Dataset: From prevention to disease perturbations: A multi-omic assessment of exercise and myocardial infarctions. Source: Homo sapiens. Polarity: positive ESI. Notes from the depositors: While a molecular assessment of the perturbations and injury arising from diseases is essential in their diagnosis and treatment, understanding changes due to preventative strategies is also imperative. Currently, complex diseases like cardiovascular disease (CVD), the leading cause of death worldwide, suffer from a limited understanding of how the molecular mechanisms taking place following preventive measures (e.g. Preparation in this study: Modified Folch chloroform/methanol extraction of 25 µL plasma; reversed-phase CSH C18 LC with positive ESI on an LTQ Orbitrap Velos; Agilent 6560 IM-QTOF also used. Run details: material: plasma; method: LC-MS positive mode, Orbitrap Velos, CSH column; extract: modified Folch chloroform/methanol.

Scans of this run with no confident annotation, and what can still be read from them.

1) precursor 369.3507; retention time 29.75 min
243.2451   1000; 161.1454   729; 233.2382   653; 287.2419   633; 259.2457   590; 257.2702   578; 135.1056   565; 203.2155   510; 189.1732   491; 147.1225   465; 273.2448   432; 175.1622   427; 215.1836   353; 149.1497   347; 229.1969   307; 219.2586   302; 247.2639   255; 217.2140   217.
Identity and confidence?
Ion formula probably C27H45+. A better scan would help confirm this. Some main peaks are unassigned, so the spectrum may be mixed.

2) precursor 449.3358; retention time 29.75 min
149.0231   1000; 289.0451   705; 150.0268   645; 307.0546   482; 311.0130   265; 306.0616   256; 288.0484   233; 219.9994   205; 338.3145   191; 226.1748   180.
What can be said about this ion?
Ion formula probably C26H45N2O4+. A better scan would help confirm this.

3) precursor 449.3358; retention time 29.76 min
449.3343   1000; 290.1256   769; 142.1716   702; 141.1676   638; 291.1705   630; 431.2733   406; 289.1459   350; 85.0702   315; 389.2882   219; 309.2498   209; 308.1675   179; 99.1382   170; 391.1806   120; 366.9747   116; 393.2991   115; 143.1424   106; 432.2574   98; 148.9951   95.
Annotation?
Ion formula probably C26H45N2O4+. A better scan would help confirm this. Some main peaks are unassigned, so the spectrum may be mixed.

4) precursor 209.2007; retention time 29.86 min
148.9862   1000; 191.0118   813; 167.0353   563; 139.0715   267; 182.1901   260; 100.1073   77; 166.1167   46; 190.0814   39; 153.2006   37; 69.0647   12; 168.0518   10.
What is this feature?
Composition C13H25N2+; not identified further. A better scan would help confirm this. Some main peaks are unassigned, so the spectrum may be mixed.

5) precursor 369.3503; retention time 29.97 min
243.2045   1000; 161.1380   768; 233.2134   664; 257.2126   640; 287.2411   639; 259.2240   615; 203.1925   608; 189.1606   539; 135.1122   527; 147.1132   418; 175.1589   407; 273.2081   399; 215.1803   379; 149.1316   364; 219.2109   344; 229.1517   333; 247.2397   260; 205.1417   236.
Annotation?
Ion formula probably C27H45+. A better scan would help confirm this. Some main peaks are unassigned, so the spectrum may be mixed.

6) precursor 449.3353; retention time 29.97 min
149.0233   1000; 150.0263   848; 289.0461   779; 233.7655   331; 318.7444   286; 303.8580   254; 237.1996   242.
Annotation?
Ion formula probably C26H45N2O4+. A better scan would help confirm this.

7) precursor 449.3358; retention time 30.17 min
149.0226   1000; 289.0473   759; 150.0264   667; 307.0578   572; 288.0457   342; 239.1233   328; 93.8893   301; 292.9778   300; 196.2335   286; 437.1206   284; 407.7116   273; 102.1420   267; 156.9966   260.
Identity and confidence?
Ion formula probably C26H45N2O4+.

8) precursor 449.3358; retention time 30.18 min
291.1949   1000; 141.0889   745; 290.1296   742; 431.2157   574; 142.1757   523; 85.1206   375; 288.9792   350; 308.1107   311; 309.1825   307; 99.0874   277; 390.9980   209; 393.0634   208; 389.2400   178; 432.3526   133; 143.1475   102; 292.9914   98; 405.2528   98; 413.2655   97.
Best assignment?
Ion formula probably C26H45N2O4+. Some main peaks are unassigned, so the spectrum may be mixed.

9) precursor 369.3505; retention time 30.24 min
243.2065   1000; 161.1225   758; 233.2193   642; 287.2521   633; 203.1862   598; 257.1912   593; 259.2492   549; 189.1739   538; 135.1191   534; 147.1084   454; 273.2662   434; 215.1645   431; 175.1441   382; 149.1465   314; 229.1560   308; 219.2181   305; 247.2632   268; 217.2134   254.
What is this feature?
Composition C27H45+; not identified further. A better scan would help confirm this. Some main peaks are unassigned, so the spectrum may be mixed.

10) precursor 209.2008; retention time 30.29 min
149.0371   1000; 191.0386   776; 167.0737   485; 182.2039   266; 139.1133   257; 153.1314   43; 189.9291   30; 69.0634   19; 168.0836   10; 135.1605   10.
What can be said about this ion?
Composition C13H25N2+; not identified further. A better scan would help confirm this. Some main peaks are unassigned, so the spectrum may be mixed.

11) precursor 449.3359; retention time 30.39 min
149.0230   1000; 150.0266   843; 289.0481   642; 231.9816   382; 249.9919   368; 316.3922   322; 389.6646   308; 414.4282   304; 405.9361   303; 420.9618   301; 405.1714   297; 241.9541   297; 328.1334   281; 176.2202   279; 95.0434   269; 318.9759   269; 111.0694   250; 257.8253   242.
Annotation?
Ion formula probably C26H45N2O4+. A better scan would help confirm this.

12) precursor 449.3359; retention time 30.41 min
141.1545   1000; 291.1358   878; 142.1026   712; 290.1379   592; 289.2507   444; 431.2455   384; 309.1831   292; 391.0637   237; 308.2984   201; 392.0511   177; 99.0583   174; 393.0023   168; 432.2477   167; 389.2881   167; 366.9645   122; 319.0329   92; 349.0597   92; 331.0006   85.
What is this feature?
Ion formula probably C26H45N2O4+. A better scan would help confirm this. Some main peaks are unassigned, so the spectrum may be mixed.

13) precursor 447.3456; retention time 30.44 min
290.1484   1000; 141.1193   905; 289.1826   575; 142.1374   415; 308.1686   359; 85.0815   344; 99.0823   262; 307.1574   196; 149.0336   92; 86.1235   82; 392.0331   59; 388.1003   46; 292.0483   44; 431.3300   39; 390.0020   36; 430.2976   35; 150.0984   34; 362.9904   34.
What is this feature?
Ion formula probably C28H47O4+. A better scan would help confirm this. Some main peaks are unassigned, so the spectrum may be mixed.

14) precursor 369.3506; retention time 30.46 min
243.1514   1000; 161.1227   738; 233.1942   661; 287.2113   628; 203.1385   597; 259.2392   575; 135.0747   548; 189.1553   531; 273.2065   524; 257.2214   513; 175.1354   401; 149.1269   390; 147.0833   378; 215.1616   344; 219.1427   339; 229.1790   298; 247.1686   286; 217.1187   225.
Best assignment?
Composition C27H45+; not identified further. A better scan would help confirm this. Some main peaks are unassigned, so the spectrum may be mixed.

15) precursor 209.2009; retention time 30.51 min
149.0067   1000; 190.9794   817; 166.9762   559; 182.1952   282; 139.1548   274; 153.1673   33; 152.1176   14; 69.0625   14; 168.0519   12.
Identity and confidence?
Likely siloxane background ion. A better scan would help confirm this. Confidence 0.84.

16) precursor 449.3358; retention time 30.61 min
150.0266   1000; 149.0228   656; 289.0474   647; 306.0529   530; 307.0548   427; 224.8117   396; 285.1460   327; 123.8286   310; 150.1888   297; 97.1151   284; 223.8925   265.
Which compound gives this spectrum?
Ion formula probably C26H45N2O4+. A better scan would help confirm this.

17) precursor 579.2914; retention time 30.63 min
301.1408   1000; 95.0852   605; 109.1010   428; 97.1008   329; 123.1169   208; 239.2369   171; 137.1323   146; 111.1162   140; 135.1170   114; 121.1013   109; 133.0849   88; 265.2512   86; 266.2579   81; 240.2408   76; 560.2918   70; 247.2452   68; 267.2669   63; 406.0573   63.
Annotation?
Ion formula probably C32H44NaO8+. Confidence 0.59.
Peak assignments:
  301.1408: C16H22NaO4+
  267.2669: C18H35O+
  265.2512: C18H33O+
  239.2369: C16H31O+
  137.1323: C10H17+
  135.1170: C10H15+
  123.1169: C9H15+
  121.1013: C9H13+
  111.1162: C8H15+
  109.1010: C8H13+
  97.1008: C7H13+
  95.0852: C7H11+

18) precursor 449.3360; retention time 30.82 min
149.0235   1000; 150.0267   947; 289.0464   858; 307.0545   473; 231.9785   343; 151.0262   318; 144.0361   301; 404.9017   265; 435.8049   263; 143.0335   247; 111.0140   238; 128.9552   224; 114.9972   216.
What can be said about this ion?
Ion formula probably C26H45N2O4+. A better scan would help confirm this.

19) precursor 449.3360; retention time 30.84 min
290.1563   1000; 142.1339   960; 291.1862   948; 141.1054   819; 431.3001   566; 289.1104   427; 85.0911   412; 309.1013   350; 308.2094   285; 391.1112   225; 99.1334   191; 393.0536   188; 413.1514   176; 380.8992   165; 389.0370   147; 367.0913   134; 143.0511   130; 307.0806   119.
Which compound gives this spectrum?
Ion formula probably C26H45N2O4+. A better scan would help confirm this. Some main peaks are unassigned, so the spectrum may be mixed.

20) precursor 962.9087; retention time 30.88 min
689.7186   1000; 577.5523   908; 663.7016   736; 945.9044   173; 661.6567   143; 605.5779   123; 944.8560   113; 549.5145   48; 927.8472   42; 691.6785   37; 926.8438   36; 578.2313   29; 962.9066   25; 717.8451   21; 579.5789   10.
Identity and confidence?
Ion formula probably C61H120NO6+.
Peak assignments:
  962.9066: precursor
  689.7186: C47H93O2+
  663.7016: C45H91O2+

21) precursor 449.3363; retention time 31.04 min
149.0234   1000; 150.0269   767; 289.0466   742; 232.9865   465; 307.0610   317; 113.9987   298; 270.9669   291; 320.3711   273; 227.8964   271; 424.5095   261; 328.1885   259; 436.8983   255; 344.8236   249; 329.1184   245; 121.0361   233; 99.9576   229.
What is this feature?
Ion formula probably C26H45N2O4+. A better scan would help confirm this.

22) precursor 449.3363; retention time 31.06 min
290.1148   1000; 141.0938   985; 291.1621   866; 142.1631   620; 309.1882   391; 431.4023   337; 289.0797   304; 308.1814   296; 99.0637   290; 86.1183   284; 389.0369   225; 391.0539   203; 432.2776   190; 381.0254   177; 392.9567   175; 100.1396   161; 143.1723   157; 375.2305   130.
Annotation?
Ion formula probably C26H45N2O4+. A better scan would help confirm this. Some main peaks are unassigned, so the spectrum may be mixed.

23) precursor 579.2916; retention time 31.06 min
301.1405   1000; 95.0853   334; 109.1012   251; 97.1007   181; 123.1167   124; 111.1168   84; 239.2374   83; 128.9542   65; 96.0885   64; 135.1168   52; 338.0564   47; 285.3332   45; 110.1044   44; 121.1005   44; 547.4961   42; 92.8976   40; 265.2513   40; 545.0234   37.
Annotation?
Ion formula probably C32H44NaO8+. Confidence 0.59.
Peak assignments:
  301.1405: C16H22NaO4+
  239.2374: C16H31O+
  135.1168: C10H15+
  123.1167: C9H15+
  121.1005: C9H13+
  111.1168: C8H15+
  109.1012: C8H13+
  97.1007: C7H13+
  95.0853: C7H11+

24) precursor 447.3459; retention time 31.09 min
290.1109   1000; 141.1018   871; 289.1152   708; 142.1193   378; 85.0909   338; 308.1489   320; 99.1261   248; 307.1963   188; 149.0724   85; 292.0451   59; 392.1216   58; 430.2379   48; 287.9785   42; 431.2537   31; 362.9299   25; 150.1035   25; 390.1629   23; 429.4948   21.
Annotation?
Ion formula probably C28H47O4+. A better scan would help confirm this. Some main peaks are unassigned, so the spectrum may be mixed.

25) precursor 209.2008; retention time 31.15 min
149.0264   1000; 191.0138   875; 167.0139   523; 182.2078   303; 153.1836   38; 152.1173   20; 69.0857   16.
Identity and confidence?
Likely siloxane background ion. A better scan would help confirm this. Confidence 0.93.
